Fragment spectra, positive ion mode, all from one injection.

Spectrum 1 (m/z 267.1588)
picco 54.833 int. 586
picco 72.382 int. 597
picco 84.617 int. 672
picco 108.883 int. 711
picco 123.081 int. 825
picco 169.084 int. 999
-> Composition C15H23O4+; not identified further. A better scan would help confirm this. Some main peaks are unassigned, so the spectrum may be mixed. tR 463 s. Energy setting: 30.

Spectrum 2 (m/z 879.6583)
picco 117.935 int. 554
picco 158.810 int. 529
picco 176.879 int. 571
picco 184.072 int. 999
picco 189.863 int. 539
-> Ion C50H92N2O8P+, likely [M+NH4]+ of C50H88NO8P; structure open. Some main peaks are unassigned, so the spectrum may be mixed. tR 462 s. Energy setting: 30.

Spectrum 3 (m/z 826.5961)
picco 93.070 int. 38
picco 121.102 int. 32
picco 125.000 int. 27
picco 146.982 int. 743
picco 184.073 int. 999 "C5H15NO4P+"
picco 185.077 int. 29
picco 328.136 int. 20
picco 489.237 int. 43
picco 621.485 int. 114 "C34H70O7P+"
picco 643.470 int. 984 "C36H68O7P+"
picco 643.608 int. 40
picco 644.474 int. 162
picco 767.463 int. 208
picco 768.472 int. 32
-> Probably PC 38:4;O, C46H84NO9P, as [M+H]+. A better scan would help confirm this. Confidence 0.72. The spectrum may be mixed. tR 463 s. Energy setting: 30.

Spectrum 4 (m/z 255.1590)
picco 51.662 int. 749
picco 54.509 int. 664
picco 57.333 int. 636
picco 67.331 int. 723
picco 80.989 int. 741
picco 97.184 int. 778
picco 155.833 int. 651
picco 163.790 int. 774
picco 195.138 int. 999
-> Ion formula probably C14H23O4+. A better scan would help confirm this. Some main peaks are unassigned, so the spectrum may be mixed. The spectrum may be mixed. tR 462 s. Energy setting: 30.

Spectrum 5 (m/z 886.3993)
picco 184.073 int. 999 "C5H15NO4P+"
picco 828.552 int. 50
-> Ion formula probably C53H62NO7P2+. Another ion of the same compound would help confirm this. Confidence 0.70. tR 462 s. Energy setting: 30.

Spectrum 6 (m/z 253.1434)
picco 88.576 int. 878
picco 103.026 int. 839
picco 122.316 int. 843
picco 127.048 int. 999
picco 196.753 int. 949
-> Ion formula probably C14H21O4+. A better scan would help confirm this. Some main peaks are unassigned, so the spectrum may be mixed. The spectrum may be mixed. tR 461 s. Energy setting: 30.

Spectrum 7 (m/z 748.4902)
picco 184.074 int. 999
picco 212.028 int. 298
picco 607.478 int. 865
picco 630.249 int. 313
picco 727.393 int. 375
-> Ion formula probably C42H71NO8P+. tR 463 s. Energy setting: 30.

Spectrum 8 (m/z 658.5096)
picco 89.060 int. 999 "C4H9O2+"
picco 133.086 int. 739 "C6H13O3+"
picco 233.246 int. 429
picco 332.384 int. 406
-> Ion C33H72NO11+, likely [M+NH4]+ of C33H68O11; structure open. Confidence 0.72. tR 463 s. Energy setting: 30.
Possible structures for C33H68O11 [M+NH4]+ (probability): C13-Alcohol-10-ethoxylate, CCCCCCCCCCCCCOCCOCCOCCOCCOCCOCCOCCOCCOCCOCCO 0.26; none of these 0.74

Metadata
Instrument: Thermo Orbitrap ID-X Tribrid
Run type: pooled QC
Method: positive mode lipidomics, C18
This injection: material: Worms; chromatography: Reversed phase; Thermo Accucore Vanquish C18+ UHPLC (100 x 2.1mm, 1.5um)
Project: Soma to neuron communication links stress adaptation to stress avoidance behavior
